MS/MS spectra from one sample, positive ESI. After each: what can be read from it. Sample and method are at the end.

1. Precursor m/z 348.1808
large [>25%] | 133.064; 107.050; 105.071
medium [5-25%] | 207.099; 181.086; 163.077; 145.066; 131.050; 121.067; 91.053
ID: Best ion formula, uncertain: C19H26NO5+. Another ion of the same compound would help confirm this. RT 11.1 min.

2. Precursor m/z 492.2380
large [>25%] | 492.237 [C29H34NO6+ (precursor)]; 163.075 [C10H11O2+]; 133.064
medium [5-25%] | 325.144 [C20H21O4+ loss of C9H13NO2]; 189.091 [C12H13O2+]; 159.080 [C11H11O+]; 145.065 [C10H9O+]; 121.065 [C8H9O+]; 107.050 [C7H7O+]; 105.070 [C8H9+]
ID: Likely formula C29H30O6 ([M+NH4]+, ion C29H34NO6+). RT 11.1 min.
Ranked candidates for C29H30O6 [M+NH4]+: c1ccc(OCC2CO2)c(Cc2cccc(Cc3ccccc3OCC3CO3)c2OCC2CO2)c1 0.09; CC(c1ccc(OCC2CO2)cc1)(c1ccc(OCC2CO2)cc1)c1ccc(OCC2CO2)cc1 0.06; c1cc(OCC2CO2)ccc1Cc1ccc(Cc2ccc(OCC3CO3)cc2)c(OCC2CO2)c1 0.04; none of these 0.81

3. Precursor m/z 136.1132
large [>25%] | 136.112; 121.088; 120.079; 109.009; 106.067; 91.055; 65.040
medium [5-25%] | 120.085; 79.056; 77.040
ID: Mass differences fit C2H7N to 91.055, C3H9N to 77.040. By mass alone: 91.055 C7H7+. Commonly read as 91.055 (benzyl or tropylium), though other structures fit. RT 11.1 min.

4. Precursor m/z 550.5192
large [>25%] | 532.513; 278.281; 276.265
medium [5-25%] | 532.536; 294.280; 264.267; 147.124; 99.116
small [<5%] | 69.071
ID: Best ion formula, uncertain: C35H68NO3+. This scan alone may not settle the call. RT 11.2 min.

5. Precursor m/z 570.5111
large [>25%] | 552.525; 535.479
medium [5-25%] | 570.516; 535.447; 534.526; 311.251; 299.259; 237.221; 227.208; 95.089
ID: Composition C34H68NO5+; not identified further. Some main peaks are unassigned, so the spectrum may be mixed. RT 11.2 min.

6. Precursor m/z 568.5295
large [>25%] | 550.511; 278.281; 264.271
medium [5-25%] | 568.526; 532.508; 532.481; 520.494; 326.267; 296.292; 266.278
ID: Best ion formula, uncertain: C35H70NO4+. Another ion of the same compound would help confirm this. RT 11.2 min.

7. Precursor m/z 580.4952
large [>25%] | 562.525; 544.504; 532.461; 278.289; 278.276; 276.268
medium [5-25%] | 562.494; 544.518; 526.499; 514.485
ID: Best ion formula, uncertain: C35H66NO5+. Some main peaks are unassigned, so the spectrum may be mixed. RT 11.2 min.

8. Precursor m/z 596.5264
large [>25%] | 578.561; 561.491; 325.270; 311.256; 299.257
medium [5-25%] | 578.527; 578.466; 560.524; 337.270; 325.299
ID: Composition C36H70NO5+; not identified further. This scan alone may not settle the call. RT 11.2 min.

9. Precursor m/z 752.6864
large [>25%] | 735.653; 717.648 [C45H85N2O4+ loss of H2O + NH3]; 495.420 [C29H55N2O4+]; 425.373 [C25H49N2O3+]; 407.360
medium [5-25%] | 675.674 [C44H87N2O2+ loss of CH3NO3]; 442.399 [C25H52N3O3+]; 293.283; 115.085; 70.065 [C4H8N+]
ID: Best ion formula, uncertain: C45H90N3O5+. RT 11.2 min.
Ranked candidates for C45H86N2O5 [M+NH4]+: CCCCCCCCC=CCCCCCCCCCC(=O)OC(CCCCCCCCCCC)CCCCCCCC(=O)NC(CCCN)C(=O)O 0.21; CCCCCCCCC=CCCCCCCCCCC(=O)OC(CCCCCCCCCCCCCCCCC)CC(=O)NC(CCCN)C(=O)O (in silico) 0.04; none of these 0.75

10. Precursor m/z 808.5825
large [>25%] | 774.669; 749.487; 723.620; 723.595; 625.512; 603.518
medium [5-25%] | 774.626; 749.530 [C41H77NNaO7P+•]; 146.992; 146.981
ID: Best ion formula, uncertain: C44H84NNaO8P+. RT 11.2 min.

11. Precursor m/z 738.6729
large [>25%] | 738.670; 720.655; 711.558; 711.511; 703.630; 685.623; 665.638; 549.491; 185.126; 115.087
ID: By mass alone: 115.087 C5H11N2O+. RT 11.2 min.

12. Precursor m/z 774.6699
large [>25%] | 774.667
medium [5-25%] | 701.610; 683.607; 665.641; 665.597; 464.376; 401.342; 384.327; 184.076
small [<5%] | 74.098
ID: Mass differences fit C3H9NO2 to 683.607. By mass alone: 74.098 C4H12N+. RT 11.2 min.

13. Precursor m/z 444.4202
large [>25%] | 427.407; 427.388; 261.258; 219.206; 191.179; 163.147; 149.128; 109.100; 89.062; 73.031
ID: Best ion formula, uncertain: C30H54NO+. Some main peaks are unassigned, so the spectrum may be mixed. RT 11.2 min.

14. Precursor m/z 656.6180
large [>25%] | 656.612 [C40H82NO5+ (precursor)]; 639.594 [C40H79O5+ loss of NH3]; 621.587 [C40H77O4+ loss of H2O + NH3]; 358.312 [C24H40NO+]; 339.330; 283.266; 265.254 [C18H33O+]; 247.244
medium [5-25%] | 639.627; 384.325
ID: Best ion formula, uncertain: C40H82NO5+. Another ion of the same compound would help confirm this. RT 11.2 min.

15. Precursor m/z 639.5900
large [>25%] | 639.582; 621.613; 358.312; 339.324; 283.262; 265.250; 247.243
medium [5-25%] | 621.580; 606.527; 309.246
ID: Best ion formula, uncertain: C40H79O5+. This scan alone may not settle the call. RT 11.2 min.

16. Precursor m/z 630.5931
large [>25%] | 613.564 [C40H73N2O2+ loss of NH3]; 613.447; 375.340 [C24H43N2O+]; 358.310 [C24H40NO+]
medium [5-25%] | 613.523; 567.577; 375.322; 330.272; 105.068; 89.060
ID: Tentatively CCCCCCCCCCCCCCCC(=O)NCc1cccc(CNC(=O)CCCCCCCCCCCCCCC)c1 or a related isomer (C40H72N2O2, [M+NH4]+). RT 11.3 min.
Ranked candidates for C40H72N2O2 [M+NH4]+: CCCCCCCCCCCCCCCC(=O)NCc1cccc(CNC(=O)CCCCCCCCCCCCCCC)c1 0.67; none of these 0.33

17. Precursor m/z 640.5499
large [>25%] | 605.509; 309.242 [C19H33O3+]; 291.229
medium [5-25%] | 351.295; 273.224; 237.221 [C16H29O+]; 219.209
small [<5%] | 310.236; 291.246; 107.085 [C8H11+]
ID: Best ion formula, uncertain: C38H74NO6+. This scan alone may not settle the call. RT 11.3 min.
Ranked candidates for C38H70O6 [M+NH4]+: CCCCCCC(O)CC=CCCCCCCCC(=O)OCCOC(=O)CCCCCCCC=CCC(O)CCCCCC 0.08; none of these 0.92

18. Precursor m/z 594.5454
large [>25%] | 576.529; 558.522 [C37H68NO2+ loss of 2 H2O]; 290.284 [C20H36N+]
medium [5-25%] | 382.332 [C23H44NO3+]; 328.294; 324.289 [C20H38NO2+]; 286.273 [C17H36NO2+]; 273.254
small [<5%] | 308.289; 261.257 [C19H33+]
ID: Composition C37H72NO4+; not identified further. RT 11.3 min.

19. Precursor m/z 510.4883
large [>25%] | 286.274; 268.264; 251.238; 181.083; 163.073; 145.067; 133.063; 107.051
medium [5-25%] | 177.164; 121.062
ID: Best ion formula, uncertain: C32H64NO3+. Another ion of the same compound would help confirm this. Some main peaks are unassigned, so the spectrum may be mixed. RT 11.3 min.

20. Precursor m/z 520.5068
large [>25%] | 520.508 [C34H66NO2+ (precursor)]; 264.271 [C18H34N+]
medium [5-25%] | 502.489; 282.277; 256.269; 252.267; 236.241; 208.203; 97.104; 81.071 [C6H9+]
ID: Composition C34H66NO2+; not identified further. Likely class: Sphingolipids. This scan alone may not settle the call. RT 11.3 min.

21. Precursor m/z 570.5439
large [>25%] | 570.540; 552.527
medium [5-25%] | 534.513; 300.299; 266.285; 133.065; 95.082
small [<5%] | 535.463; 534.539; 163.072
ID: Best ion formula, uncertain: C35H72NO4+. This scan alone may not settle the call. RT 11.3 min.

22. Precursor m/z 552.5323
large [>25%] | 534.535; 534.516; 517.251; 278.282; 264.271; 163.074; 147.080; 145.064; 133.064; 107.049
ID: No confident match or formula. RT 11.3 min.

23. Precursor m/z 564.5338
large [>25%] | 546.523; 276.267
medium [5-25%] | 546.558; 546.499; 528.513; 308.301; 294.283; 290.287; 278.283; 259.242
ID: Composition C36H70NO3+; not identified further. This scan alone may not settle the call. RT 11.3 min.

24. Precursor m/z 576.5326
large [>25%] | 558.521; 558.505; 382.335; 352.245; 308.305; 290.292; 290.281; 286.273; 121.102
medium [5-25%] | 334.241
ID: Best ion formula, uncertain: C37H70NO3+. This scan alone may not settle the call. RT 11.4 min.

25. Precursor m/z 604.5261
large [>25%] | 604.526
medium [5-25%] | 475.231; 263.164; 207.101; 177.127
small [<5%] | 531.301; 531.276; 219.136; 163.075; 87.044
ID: Composition C36H71NNaO4+; not identified further. Another ion of the same compound would help confirm this. RT 11.4 min.

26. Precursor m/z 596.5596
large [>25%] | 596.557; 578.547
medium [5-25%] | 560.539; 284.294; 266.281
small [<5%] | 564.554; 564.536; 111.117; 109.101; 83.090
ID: Composition C37H74NO4+; not identified further. This scan alone may not settle the call. RT 11.4 min.

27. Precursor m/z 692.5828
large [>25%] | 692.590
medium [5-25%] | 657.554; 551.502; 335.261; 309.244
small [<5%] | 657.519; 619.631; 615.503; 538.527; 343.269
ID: Not annotated. RT 11.4 min.

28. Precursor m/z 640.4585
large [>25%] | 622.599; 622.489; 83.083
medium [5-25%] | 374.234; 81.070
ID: Best ion formula, uncertain: C34H67NNaO6S+. Another ion of the same compound would help confirm this. RT 11.4 min.

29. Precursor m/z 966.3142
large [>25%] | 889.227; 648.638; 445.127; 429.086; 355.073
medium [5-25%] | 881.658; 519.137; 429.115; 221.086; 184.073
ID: Reads as siloxane background ion. RT 11.4 min.

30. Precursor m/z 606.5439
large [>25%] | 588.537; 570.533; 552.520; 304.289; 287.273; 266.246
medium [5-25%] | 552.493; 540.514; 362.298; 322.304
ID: Best ion formula, uncertain: C38H72NO4+. This scan alone may not settle the call. RT 11.4 min.

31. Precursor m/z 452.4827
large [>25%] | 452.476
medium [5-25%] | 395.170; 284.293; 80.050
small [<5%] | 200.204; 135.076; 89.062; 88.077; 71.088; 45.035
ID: By mass alone: 80.050 C5H6N+. Formula candidates: C30H62NO+, score 0.60. If right, neutral C30H61NO, [M+H]+. RT 11.4 min.

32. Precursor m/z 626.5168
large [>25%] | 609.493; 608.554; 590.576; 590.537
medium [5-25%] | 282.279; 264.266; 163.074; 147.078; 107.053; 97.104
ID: Mass differences fit NH3 to 609.493. RT 11.4 min.

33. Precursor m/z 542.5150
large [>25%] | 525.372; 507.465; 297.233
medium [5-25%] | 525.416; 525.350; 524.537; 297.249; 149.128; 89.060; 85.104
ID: Best ion formula, uncertain: C33H68NO4+. Some main peaks are unassigned, so the spectrum may be mixed. RT 11.5 min.

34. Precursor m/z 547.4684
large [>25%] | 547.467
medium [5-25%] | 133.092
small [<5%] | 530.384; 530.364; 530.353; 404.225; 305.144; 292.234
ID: Best ion formula, uncertain: C33H64NaO4+. Another ion of the same compound would help confirm this. RT 11.5 min.

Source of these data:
Source given for the study: unidentified soil organisms
Mass spectrometer: TripleTOF 5600
This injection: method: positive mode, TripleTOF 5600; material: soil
Project: Nitrogen deposition soil samples
